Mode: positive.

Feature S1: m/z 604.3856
{177.1277, 100.0} <C12H17O+>
{207.1021, 62.7} <C12H15O3+>
{263.1642, 56.0} <C16H23O3+>
{87.0444, 31.3} <C4H7O2+>
{121.0652, 17.0} <C8H9O+>
{163.0754, 11.7} <C10H11O2+>
{318.3522, 7.1}
{349.1833, 6.9}
{247.1292, 6.4}
{353.1930, 6.2}
{80.8768, 6.0}
{78.9462, 5.2}
{72.8794, 5.1}
{75.8751, 4.9}
Call: [M+NH4]+ of C34H50O8, probably Cc1cc(CCC(=O)OCCOCCOCCOC(=O)CCc2cc(C)c(O)c(C(C)(C)C)c2)cc(C(C)(C)C)c1O. Class: Benzene and substituted derivatives. RT 368 s.
Candidates for C34H50O8 [M+NH4]+, with the chance of each: 0.83 Cc1cc(CCC(=O)OCCOCCOCCOC(=O)CCc2cc(C)c(O)c(C(C)(C)C)c2)cc(C(C)(C)C)c1O; 0.17 something else

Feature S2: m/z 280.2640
{263.2373, 100.0} <C18H31O+ (loss of NH3)>
{280.2638, 91.0} <precursor>
{95.0857, 83.3} <C7H11+>
{245.2268, 80.3} <C18H29+ (loss of H2O + NH3)>
{81.0701, 80.0} <C6H9+>
{109.1014, 65.5} <C8H13+>
{83.0858, 55.9} <C6H11+>
{69.0703, 54.2} <C5H9+>
{97.1013, 40.0} <C7H13+>
{67.0546, 35.9} <C5H7+>
{123.1169, 34.4} <C9H15+>
{121.1013, 29.6} <C9H13+>
{55.0548, 26.6} <C4H7+>
{135.1168, 25.0} <C10H15+>
{133.1012, 23.6} <C10H13+>
{161.1326, 22.8}
{147.1166, 22.6} <C11H15+>
{149.1326, 22.1} <C11H17+>
Call: Tentatively the lipid FA 18:2 amide (C18H33NO, [M+H]+). RT 369 s.

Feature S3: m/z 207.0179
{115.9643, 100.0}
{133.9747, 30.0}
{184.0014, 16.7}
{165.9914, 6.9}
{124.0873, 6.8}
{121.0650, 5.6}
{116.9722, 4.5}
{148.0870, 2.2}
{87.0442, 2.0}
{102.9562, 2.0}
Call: Unassigned. RT 370 s.

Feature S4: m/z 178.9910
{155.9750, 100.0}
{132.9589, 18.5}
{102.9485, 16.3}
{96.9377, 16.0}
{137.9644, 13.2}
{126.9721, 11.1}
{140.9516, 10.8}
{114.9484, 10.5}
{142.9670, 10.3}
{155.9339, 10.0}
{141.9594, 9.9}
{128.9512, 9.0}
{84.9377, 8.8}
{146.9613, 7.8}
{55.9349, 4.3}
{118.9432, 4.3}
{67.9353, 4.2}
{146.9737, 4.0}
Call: Likely inorganic or metal-containing ion. RT 372 s.

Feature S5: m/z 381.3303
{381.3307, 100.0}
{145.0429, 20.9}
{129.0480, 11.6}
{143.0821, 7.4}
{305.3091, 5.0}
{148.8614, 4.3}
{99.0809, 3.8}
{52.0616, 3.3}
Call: Fragments with one fitting formula: 143.0821 C6H11N2O2+, 99.0809 C6H11O+. RT 374 s.

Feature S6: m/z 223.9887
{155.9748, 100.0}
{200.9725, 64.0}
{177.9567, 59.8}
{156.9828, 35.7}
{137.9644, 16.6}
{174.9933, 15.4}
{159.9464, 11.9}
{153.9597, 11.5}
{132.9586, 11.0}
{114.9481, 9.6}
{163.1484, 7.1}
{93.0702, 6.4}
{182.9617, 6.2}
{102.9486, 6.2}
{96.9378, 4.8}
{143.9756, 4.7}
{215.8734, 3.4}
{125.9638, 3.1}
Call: Likely inorganic or metal-containing ion. RT 377 s.

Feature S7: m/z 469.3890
{415.3576, 100.0} <C28H47O2+ (loss of 3 H2O)>
{85.0287, 53.8} <C4H5O2+>
{95.0855, 47.2} <C7H11+>
{83.0858, 38.0} <C6H11+>
{69.0702, 37.9} <C5H9+>
{433.3677, 37.5} <C28H49O3+ (loss of 2 H2O)>
{97.1014, 32.6} <C7H13+>
{57.0705, 29.7} <C4H9+>
{109.1014, 29.4} <C8H13+>
{121.1013, 28.8} <C9H13+>
{81.0702, 27.7} <C6H9+>
{291.2333, 24.3}
{133.1015, 23.5} <C10H13+>
{71.0859, 21.7} <C5H11+>
{135.1169, 20.8} <C10H15+>
{161.1325, 19.9} <C12H17+>
{67.0547, 19.0} <C5H7+>
{119.0857, 17.9} <C9H11+>
Call: Tentative composition C28H53O5+. Another ion of the same compound would help confirm this. RT 384 s.

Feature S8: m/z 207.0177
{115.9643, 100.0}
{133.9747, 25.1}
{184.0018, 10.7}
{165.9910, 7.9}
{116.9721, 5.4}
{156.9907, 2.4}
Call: Likely inorganic or metal-containing ion. RT 392 s.

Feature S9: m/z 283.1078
{241.0975, 100.0} <C14H13N2O2+ (loss of C2H2O)>
{283.1080, 52.3} <precursor>
{226.0741, 21.4} <C13H10N2O2+•>
{255.1131, 18.5} <C15H15N2O2+ (loss of CO)>
{213.1030, 16.3} <C13H13N2O+ (loss of C3H2O2)>
{240.0894, 11.0} <C14H12N2O2+•>
{229.0972, 8.3} <C13H13N2O2+ (loss of C3H2O)>
{198.0790, 5.3}
{227.1191, 4.8} <C14H15N2O+ (loss of C2O2)>
{212.0947, 4.3}
{55.0185, 3.3}
{225.0671, 2.4}
{194.1093, 2.3}
Call: Tentative composition C16H15N2O3+. The call may need more than this one scan. RT 395 s.

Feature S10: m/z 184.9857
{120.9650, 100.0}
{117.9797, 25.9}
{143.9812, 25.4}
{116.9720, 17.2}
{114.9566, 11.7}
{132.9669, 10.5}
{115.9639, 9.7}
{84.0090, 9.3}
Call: Likely inorganic or metal-containing ion. RT 407 s.

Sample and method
Sample origin: Homo sapiens
Mass spectrometer: Q Exactive
Study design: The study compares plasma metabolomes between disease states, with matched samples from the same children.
Preparation in this study: Plasma processed with Phree phospholipid removal kit (Phenomenex); Vanquish-Q Exactive, HESI positive mode; reverse phase C18 column, water-acetonitrile gradient with 0.1% formic acid.
Clinical group: convalescent (healthy)
Extract: methanol-water 4:1
Method: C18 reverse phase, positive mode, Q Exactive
Material: blood plasma
Dataset: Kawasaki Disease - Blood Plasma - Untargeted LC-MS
